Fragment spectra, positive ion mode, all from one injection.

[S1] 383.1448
95.0494,11% [C6H7O+]; 111.0442,19% [C6H7O2+]; 157.1016,18% [C12H13+]; 189.0916,17% [C12H13O2+]; 201.0920,18% [C13H13O2+];
213.0916,12% [C14H13O2+]; 229.0864,11% [C14H13O3+]; 229.1218,18% [C15H17O2+]; 231.1012,18% [C14H15O3+]; 273.1136,21% [C16H17O4+];
301.1094,22%; 305.1109,25% [C12H19NO8+•]; 319.0855,11%; 319.1244,42%; 320.1157,10%;
323.1260,11%; 329.1027,18%; 333.1086,22% [C16H17N2O6+ loss of CH6O2]; 337.1358,22%; 347.0792,13%;
347.1194,50%; 348.1120,30%; 351.1206,24% [C16H19N2O7+ loss of CH4O]; 365.0935,21%; 365.1343,95% [C17H21N2O7+ loss of H2O];
365.1727,21%; 366.1225,40%; 383.1436,100% [C17H23N2O8+ precursor]
Interpretation: Ion formula probably C17H23N2O8+. Eluted at 2.8 min.

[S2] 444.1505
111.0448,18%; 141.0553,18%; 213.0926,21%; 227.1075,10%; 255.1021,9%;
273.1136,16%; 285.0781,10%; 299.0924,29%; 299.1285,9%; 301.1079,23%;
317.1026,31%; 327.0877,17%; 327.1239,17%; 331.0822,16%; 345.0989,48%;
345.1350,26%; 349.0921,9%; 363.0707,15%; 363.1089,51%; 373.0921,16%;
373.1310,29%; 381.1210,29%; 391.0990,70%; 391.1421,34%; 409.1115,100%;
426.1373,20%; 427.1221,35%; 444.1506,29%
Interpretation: C19H26NO11+; most likely C19H22O11 as [M+NH4]+. No structure assigned. Eluted at 2.8 min.

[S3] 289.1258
83.0493,1% [C5H7O+]; 95.0493,1% [C6H7O+]; 107.0855,1% [C8H11+]; 227.1260,12% [C10H20NaO4+ loss of CH2O3]; 229.1051,13% [C9H18NaO5+ loss of C2H4O2];
271.1126,2%; 289.1260,100% [C11H22NaO7+ precursor]
Interpretation: Ion formula probably C11H22NaO7+. Another ion of the same compound would help confirm this. Eluted at 2.8 min.

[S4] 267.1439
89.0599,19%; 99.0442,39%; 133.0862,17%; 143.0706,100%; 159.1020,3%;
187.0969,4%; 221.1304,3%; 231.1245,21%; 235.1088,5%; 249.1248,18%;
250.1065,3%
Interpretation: By mass alone: 133.0862 C6H13O3+, 89.0599 C4H9O2+. Possible markers: 133.0862 (polyethylene glycol unit), 89.0599 (polyethylene glycol unit). Tentative formulas, best first: C11H23O7+, score 0.26. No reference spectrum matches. Eluted at 2.8 min.

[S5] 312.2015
89.0599,13% [C4H9O2+]; 99.0442,39% [C5H7O2+]; 101.0599,7% [C5H9O2+]; 111.0443,7% [C6H7O2+]; 124.0759,5%;
133.0861,20% [C6H13O3+]; 143.0706,97% [C7H11O3+]; 173.0452,5%; 177.0910,5%; 187.0971,12%;
204.1028,5%; 206.0824,5%; 220.0989,6%; 231.1231,100% [C11H19O5+ loss of C2H11NO2]; 232.0976,7%;
234.0769,7%; 234.1130,6%; 248.0910,10%; 249.1351,10%; 250.1065,11%;
252.1242,6%; 266.1036,9%; 267.1448,21% [C11H23O7+ loss of C2H7N]; 276.0871,10%; 276.1240,7%;
294.0981,27%; 294.1350,13%; 295.1294,26%
Interpretation: C13H30NO7+; most likely C13H26O7 as [M+NH4]+. No structure assigned. A better scan would help confirm this. Eluted at 2.8 min.
Candidates for C13H26O7 [M+NH4]+, with the chance of each: CCOC(=O)CCOCCOCCOCCOCCO (0.28) | CCOCCOCCOCCOCCOCCC(=O)O (0.20) | other (0.52)

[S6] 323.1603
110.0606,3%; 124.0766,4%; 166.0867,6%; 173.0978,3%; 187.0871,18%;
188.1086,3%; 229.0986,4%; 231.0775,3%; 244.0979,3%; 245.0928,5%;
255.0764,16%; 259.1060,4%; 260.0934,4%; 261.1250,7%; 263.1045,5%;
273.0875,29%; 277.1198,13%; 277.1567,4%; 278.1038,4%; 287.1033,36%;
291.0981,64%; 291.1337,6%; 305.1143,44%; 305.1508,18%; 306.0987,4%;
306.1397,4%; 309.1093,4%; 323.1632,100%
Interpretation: Precursor loses H2O to 305.1508. By mass alone: 166.0867 C9H12NO2+. No confident formula. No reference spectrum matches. Eluted at 2.8 min.

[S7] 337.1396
81.0701,4% [C6H9+]; 85.0651,4% [C5H9O+]; 95.0494,5% [C6H7O+]; 109.0652,4% [C7H9O+]; 117.0703,3% [C9H9+];
136.0758,4% [C8H10NO+]; 145.1012,4% [C11H13+]; 157.1016,5% [C12H13+]; 159.1171,4% [C12H15+]; 188.1076,5% [C12H14NO+];
213.0927,4%; 227.1069,3% [C15H15O2+]; 259.1055,3%; 273.1206,7% [C12H19NO6+•]; 274.1085,7% [C15H16NO4+ loss of CH5NO2];
275.1396,6% [C15H19N2O3+ loss of CH2O3]; 277.1172,12%; 287.1032,6% [C15H15N2O4+ loss of CH6O2]; 291.1331,17%; 292.1173,4% [C15H18NO5+ loss of CH3NO];
293.1509,6% [C15H21N2O4+ loss of CO2]; 301.1156,7%; 305.1135,10% [C15H17N2O5+ loss of CH4O]; 319.0896,5%; 319.1287,42% [C16H19N2O5+ loss of H2O];
319.1656,10%; 320.1147,9%; 337.1402,100% [C16H21N2O6+ precursor]
Interpretation: Ion formula probably C16H21N2O6+. Eluted at 2.8 min.

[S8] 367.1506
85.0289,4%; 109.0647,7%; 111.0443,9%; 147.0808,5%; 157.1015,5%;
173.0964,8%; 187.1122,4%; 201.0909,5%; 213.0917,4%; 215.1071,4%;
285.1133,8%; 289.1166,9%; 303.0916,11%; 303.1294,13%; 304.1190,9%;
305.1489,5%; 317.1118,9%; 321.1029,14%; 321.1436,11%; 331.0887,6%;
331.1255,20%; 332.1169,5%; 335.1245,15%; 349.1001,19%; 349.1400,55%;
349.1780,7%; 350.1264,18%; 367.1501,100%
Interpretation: The ion is C17H23N2O7+. A better scan would help confirm this. Eluted at 2.8 min.

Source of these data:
Source given for the study: environmental samples
Instrument: Q Exactive
This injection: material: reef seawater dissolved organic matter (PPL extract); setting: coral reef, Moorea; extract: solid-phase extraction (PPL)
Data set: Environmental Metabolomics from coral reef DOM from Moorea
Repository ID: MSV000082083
